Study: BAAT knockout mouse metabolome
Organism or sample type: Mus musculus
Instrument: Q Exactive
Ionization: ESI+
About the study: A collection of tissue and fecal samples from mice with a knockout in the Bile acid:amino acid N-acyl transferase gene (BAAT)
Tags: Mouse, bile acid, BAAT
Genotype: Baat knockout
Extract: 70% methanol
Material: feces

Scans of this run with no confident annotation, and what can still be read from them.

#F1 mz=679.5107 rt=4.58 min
679.510 100 C36H67N6O6+ (precursor)
100.112 73 C6H14N+
210.149 42 C12H20NO2+
209.165 30 C12H21N2O+
182.154 21 C11H20NO+
55.054 17 C4H7+
83.085 13 C6H11+
111.044 10 C6H7O2+
128.070 8 C6H10NO2+
661.506 7
326.280 7 C18H36N3O2+
70.065 7 C4H8N+
226.192 6 C12H24N3O+
140.071 5 C7H10NO2+
228.160 5 C12H22NO3+
91.065 5
86.096 5 C5H12N+
84.081 5 C5H10N+
139.086 4 C7H11N2O+
110.060 3 C6H8NO+
112.076 3 C6H10NO+
301.001 3
114.091 3 C6H12NO+
72.081 3
Annotation: [M+H]+ of C36H66N6O6; best candidate, uncertain: O=C1CCCCC(=O)NCCCCCCNC(=O)CCCCC(=O)NCCCCCCNC(=O)CCCCC(=O)NCCCCCCN1.
Candidates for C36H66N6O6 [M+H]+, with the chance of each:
- O=C1CCCCC(=O)NCCCCCCNC(=O)CCCCC(=O)NCCCCCCNC(=O)CCCCC(=O)NCCCCCCN1, p=0.61
- none of these, p=0.39

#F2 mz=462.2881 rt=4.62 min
150.058 100 C5H12NO2S+
104.053 51 C4H10NS+
133.032 44 C5H9O2S+
56.050 37 C3H6N+
61.011 15 C2H5S+
102.055 10 C4H8NO2+
55.054 7 C4H7+
87.026 6 C4H7S+
97.101 6 C7H13+
189.113 6 C9H17O4+
125.096 5 C8H13O+
71.086 4
67.054 4
99.080 3
79.054 3
83.085 3
107.085 3
81.070 3
74.060 2
84.081 2
95.086 2
Annotation: Ion formula probably C23H44NO6S+.

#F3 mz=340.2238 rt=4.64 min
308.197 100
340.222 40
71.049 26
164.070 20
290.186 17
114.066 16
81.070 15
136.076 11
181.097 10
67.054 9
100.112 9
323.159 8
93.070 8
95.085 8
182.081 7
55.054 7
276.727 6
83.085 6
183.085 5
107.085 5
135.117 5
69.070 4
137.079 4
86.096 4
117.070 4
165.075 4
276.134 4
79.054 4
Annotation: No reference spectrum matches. No formula scored well. Mass differences fit CH4O to 308.197. Low-mass fragments fit 136.076 C8H10NO+, 114.066 C4H8N3O+, 100.112 C6H14N+, 95.085 C7H11+, 93.070 C7H9+, 83.085 C6H11+, 81.070 C6H9+, 71.049 C4H7O+, 67.054 C5H7+, 55.054 C4H7+.

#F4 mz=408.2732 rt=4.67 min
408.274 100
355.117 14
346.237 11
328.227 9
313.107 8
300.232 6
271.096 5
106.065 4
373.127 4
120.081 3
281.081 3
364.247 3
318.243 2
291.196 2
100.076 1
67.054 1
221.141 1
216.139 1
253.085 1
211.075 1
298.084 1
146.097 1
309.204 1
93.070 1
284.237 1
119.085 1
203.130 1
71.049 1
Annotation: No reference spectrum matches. No formula scored well. Low-mass fragments fit 146.097 C10H12N+, 120.081 C8H10N+, 119.085 C9H11+, 106.065 C7H8N+, 100.076 C5H10NO+, 93.070 C7H9+, 71.049 C4H7O+, 67.054 C5H7+.

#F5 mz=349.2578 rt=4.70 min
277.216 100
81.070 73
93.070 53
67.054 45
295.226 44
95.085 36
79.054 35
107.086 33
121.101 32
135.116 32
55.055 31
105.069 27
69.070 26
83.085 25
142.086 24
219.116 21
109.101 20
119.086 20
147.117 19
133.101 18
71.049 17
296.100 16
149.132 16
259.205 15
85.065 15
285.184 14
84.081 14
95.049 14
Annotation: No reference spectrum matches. No formula scored well. Mass differences fit 3 H2O to 295.226. Low-mass fragments fit 149.132 C11H17+, 147.117 C11H15+, 142.086 C7H12NO2+, 135.116 C10H15+, 133.101 C10H13+, 121.101 C9H13+, 119.086 C9H11+, 109.101 C8H13+, 107.086 C8H11+, 105.069 C8H9+, 95.085 C7H11+, 95.049 C6H7O+, 93.070 C7H9+, 85.065 C5H9O+, 84.081 C5H10N+, 83.085 C6H11+, 81.070 C6H9+, 79.054 C6H7+, 71.049 C4H7O+, 69.070 C5H9+, 67.054 C5H7+, 55.055 C4H7+.

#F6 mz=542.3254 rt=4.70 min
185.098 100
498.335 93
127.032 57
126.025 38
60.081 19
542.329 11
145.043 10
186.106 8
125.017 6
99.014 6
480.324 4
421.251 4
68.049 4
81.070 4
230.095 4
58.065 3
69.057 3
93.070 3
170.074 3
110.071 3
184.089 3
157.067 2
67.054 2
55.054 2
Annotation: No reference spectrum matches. Ranked ion formulas (unconfirmed): C27H48N3O6S+ 0.09. Mass differences fit CO2 to 498.335. Low-mass fragments fit 60.081 C3H10N+.

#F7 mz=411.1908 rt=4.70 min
177.055 100 C10H9O3+ feruloyl acylium
147.044 60 C9H7O2+ coumaroyl acylium
145.028 57 C9H5O2+
235.144 28 C13H19N2O2+ from *NCCCCNC(=O)C=Cc1ccc(O)cc1
265.155 23 C14H21N2O3+
117.033 22 C8H5O+
119.049 13 C8H7O+ from *C=Cc1ccc(O)cc1
149.060 9 C9H9O2+
70.065 7 C4H8N+
411.188 6 C23H27N2O5+ (precursor)
72.081 6 C4H10N+
89.039 4 C7H5+
218.118 4 C13H16NO2+ from *CCCCNC(=O)C=Cc1ccc(O)cc1
85.028 4
93.070 3
89.107 2
309.132 2
261.123 2
123.043 2
Annotation: Likely COc1cc(C=CC(=O)NCCCCNC(=O)C=Cc2ccc(O)cc2)ccc1O (C23H26N2O5, [M+H]+). Class: Cinnamic acids and derivatives.
Candidates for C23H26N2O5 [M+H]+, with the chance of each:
- COc1cc(C=CC(=O)NCCCCNC(=O)C=Cc2ccc(O)cc2)ccc1O, p=0.73
- Coumaroyl feruloylputrescine, COc1cc(C=CC(=O)N(CCCCN)C(=O)C=Cc2ccc(O)cc2)ccc1O, p=0.04
- none of these, p=0.23

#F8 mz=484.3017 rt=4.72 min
484.301 100 C24H42N3O7+ (precursor)
110.071 81 C5H8N3+
156.077 26 C6H10N3O2+
438.294 11 C23H40N3O5+
95.060 10 C5H7N2+
83.060 8 C4H7N2+
93.045 5 C5H5N2+
81.070 5 C6H9+
112.087 5 C5H10N3+
97.101 4 C7H13+
55.054 4 C4H7+
79.054 4 C6H7+
83.085 3 C6H11+
93.070 3
83.049 3
70.065 3
466.292 3
81.033 3
69.070 3
67.054 3
84.081 3
91.054 3
107.086 2
95.085 2
105.070 2
126.022 2
420.285 2
125.096 2
Annotation: Ion C24H42N3O7+, likely [M+H]+ of C24H41N3O7; structure open. Class: Carboxylic acids and derivatives. This scan alone may not settle the call.
